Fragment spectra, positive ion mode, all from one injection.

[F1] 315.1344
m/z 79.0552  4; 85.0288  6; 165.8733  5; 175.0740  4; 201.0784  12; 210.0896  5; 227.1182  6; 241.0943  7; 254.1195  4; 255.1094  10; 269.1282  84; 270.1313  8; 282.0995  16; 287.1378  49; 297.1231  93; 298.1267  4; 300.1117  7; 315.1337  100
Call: Ion C17H19N2O4+, likely [M+H]+ of C17H18N2O4; structure open. Estimated probability 0.80.
Annotated peaks: 315.1337 = precursor | 297.1231 = C17H17N2O3+ loss of H2O | 287.1378 = C16H19N2O3+ loss of CO | 282.0995 = C16H14N2O3+• | 269.1282 = C16H17N2O2+ loss of CH2O2 | 227.1182 = C14H15N2O+ loss of C3H4O3 | 201.0784 = C12H11NO2+• | 85.0288 = C4H5O2+
Chance of each structure for C17H18N2O4 [M+H]+: C=CC1=C(C)C(=O)NC1=Cc1[nH]c(C=O)c(CCC(=O)O)c1C (0.21) | C=CC1=C(C)C(=Cc2[nH]c(C=O)c(CCC(=O)O)c2C)NC1=O (0.04) | not listed (0.75)

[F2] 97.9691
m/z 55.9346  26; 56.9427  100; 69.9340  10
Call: Reads as inorganic or metal-containing ion. Estimated probability 0.80.

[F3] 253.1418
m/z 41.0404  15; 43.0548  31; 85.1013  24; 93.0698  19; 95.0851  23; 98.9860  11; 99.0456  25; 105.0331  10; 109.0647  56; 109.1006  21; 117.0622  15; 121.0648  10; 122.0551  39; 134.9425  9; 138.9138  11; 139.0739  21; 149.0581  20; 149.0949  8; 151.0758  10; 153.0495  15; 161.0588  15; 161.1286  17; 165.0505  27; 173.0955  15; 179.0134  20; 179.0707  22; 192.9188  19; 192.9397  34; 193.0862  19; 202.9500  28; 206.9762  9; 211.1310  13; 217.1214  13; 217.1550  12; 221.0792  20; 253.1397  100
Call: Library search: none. No confident formula. Neutral losses: C2H2O to 211.1310. Fragments with one fitting formula: 161.1286 C7H17N2O2+, 121.0648 C8H9O+, 109.1006 C8H13+, 109.0647 C7H9O+, 95.0851 C7H11+, 93.0698 C7H9+, 85.1013 C6H13+, 43.0548 C3H7+.

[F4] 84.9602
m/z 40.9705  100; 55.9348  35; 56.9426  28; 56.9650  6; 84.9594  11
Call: Reads as inorganic or metal-containing ion. Estimated probability 0.80.

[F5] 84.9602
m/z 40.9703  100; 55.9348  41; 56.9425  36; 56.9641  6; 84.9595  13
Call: Reads as inorganic or metal-containing ion. Estimated probability 0.80.

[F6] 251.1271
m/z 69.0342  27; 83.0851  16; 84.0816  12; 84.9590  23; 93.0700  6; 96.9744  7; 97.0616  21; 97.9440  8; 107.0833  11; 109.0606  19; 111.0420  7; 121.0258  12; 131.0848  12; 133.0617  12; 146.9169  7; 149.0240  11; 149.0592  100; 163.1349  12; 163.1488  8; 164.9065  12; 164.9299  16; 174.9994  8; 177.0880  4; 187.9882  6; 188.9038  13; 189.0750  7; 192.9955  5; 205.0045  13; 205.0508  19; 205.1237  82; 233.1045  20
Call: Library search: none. No confident formula. Fragments with one fitting formula: 131.0848 C10H11+, 93.0700 C7H9+, 83.0851 C6H11+.

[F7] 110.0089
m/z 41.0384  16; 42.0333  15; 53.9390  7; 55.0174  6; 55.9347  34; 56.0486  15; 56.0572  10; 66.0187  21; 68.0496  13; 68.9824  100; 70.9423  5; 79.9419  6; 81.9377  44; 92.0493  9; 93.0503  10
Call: Reads as inorganic or metal-containing ion. Estimated probability 0.80.

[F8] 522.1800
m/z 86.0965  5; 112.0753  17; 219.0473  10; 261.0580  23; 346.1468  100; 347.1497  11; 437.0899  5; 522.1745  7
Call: Best ion formula, uncertain: C25H32NO9S+. Estimated probability 0.71.
Annotated peaks: 522.1745 = precursor | 437.0899 = C20H21O9S+ loss of C5H11N | 346.1468 = C19H24NO3S+ loss of C6H8O6 | 261.0580 = C14H13O3S+ | 219.0473 = C12H11O2S+ | 112.0753 = C6H10NO+ | 86.0965 = C5H12N+

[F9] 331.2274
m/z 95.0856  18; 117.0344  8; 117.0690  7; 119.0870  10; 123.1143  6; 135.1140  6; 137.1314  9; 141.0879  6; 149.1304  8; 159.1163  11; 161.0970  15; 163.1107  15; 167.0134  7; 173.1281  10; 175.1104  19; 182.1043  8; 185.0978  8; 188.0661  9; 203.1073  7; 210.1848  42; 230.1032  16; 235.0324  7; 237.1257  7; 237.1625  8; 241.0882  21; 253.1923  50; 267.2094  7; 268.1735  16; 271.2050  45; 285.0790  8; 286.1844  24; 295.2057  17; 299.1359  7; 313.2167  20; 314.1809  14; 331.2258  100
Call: Best ion formula, uncertain: C21H31O3+.

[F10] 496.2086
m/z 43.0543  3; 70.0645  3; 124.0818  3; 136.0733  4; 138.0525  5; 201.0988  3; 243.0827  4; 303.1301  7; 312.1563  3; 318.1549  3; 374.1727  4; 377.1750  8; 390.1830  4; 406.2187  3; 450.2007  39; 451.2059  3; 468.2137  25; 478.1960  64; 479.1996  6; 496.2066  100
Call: Ion C26H30N3O7+, likely [M+H]+ of C26H29N3O7; structure open. Estimated probability 0.78.
Annotated peaks: 496.2066 = precursor | 478.1960 = C26H28N3O6+ loss of H2O | 468.2137 = C25H30N3O6+ loss of CO | 450.2007 = C25H28N3O5+ loss of CH2O2 | 377.1750 = C24H25O4+ loss of C2H5N3O3 | 318.1549 = C14H24NO7+ loss of C12H6N2 | 303.1301 = C13H21NO7+• | 70.0645 = C4H8N+ | 43.0543 = C3H7+

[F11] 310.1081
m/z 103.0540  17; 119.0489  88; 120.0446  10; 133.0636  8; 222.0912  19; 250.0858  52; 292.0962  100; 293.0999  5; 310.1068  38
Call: Tentatively O=C(O)CCc1nc(-c2ccc(O)cc2)c(-c2ccccc2)o1 (C18H15NO4, [M+H]+). Estimated probability 0.54.
Annotated peaks: 310.1068 = precursor | 292.0962 = C18H14NO3+ loss of H2O | 250.0858 = C16H12NO2+ loss of C2H4O2 | 222.0912 = C15H12NO+ loss of C3H4O3 | 120.0446 = C7H6NO+ loss of C11H10O3 | 119.0489 = C8H7O+ loss of C10H9NO3 | 103.0540 = C8H7+
Chance of each structure for C18H15NO4 [M+H]+: O=C(O)CCc1nc(-c2ccc(O)cc2)c(-c2ccccc2)o1 (0.54) | O=C(O)CCc1nc(-c2ccccc2)c(-c2ccc(O)cc2)o1 (0.11) | not listed (0.35)

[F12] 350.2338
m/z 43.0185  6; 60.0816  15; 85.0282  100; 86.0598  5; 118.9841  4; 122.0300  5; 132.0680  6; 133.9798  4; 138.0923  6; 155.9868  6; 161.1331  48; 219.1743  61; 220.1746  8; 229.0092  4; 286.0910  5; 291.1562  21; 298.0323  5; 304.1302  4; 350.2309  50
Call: Ion C20H32NO4+, likely [M+H]+ of C20H31NO4; structure open. Estimated probability 0.78.
Annotated peaks: 350.2309 = precursor | 219.1743 = C15H23O+ loss of C5H9NO3 | 161.1331 = C12H17+ loss of C8H15NO4 | 86.0598 = C4H8NO+ | 85.0282 = C4H5O2+ | 60.0816 = C3H10N+ | 43.0185 = C2H3O+

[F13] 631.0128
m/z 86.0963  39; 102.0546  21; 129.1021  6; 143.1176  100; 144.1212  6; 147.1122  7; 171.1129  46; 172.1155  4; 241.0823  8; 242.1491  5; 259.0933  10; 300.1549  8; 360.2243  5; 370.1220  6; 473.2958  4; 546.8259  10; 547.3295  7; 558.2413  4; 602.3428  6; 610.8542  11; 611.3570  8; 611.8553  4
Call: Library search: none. No confident formula. Fragments with one fitting formula: 171.1129 C8H15N2O2+, 147.1122 C6H15N2O2+, 143.1176 C7H15N2O+, 129.1021 C6H13N2O+, 102.0546 C4H8NO2+, 86.0963 C5H12N+. Possible markers: 86.0963 (leucine or isoleucine immonium).

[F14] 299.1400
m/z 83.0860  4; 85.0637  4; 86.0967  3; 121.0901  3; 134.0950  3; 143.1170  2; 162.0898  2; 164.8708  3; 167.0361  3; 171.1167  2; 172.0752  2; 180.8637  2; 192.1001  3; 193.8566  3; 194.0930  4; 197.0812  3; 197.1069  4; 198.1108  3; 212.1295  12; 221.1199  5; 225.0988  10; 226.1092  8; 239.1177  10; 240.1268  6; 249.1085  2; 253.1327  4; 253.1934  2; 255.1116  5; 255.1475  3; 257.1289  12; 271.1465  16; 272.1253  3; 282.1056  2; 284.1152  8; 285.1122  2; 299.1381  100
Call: Best ion formula, uncertain: C17H19N2O3+.

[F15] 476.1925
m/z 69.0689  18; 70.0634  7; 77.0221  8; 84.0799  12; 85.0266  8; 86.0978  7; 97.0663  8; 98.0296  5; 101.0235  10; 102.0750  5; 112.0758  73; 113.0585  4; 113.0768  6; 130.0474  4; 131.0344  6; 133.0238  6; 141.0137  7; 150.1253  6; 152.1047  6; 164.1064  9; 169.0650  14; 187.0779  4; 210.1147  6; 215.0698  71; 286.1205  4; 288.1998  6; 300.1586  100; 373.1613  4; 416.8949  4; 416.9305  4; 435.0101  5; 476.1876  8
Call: Ion C24H30NO9+, likely [M+H]+ of C24H29NO9; structure open. Estimated probability 0.81.
Annotated peaks: 476.1876 = precursor | 300.1586 = C18H22NO3+ loss of C6H8O6 | 215.0698 = C13H11O3+ | 169.0650 = C12H9O+ | 164.1064 = C10H14NO+ | 131.0344 = C5H7O4+ | 112.0758 = C6H10NO+ | 101.0235 = C4H5O3+ | 84.0799 = C5H10N+ | 69.0689 = C5H9+

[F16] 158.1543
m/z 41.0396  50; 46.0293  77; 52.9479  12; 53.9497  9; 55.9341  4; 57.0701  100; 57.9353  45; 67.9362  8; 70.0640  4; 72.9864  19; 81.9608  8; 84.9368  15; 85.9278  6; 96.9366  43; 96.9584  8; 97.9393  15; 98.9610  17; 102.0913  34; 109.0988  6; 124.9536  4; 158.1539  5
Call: Ion C9H20NO+, likely [M+H]+ of C9H19NO; structure open.

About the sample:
Species: Homo sapiens
Mass spectrometer: 6545 Q-TOF LC/MS
This injection: dose: 30 uL injection
Project: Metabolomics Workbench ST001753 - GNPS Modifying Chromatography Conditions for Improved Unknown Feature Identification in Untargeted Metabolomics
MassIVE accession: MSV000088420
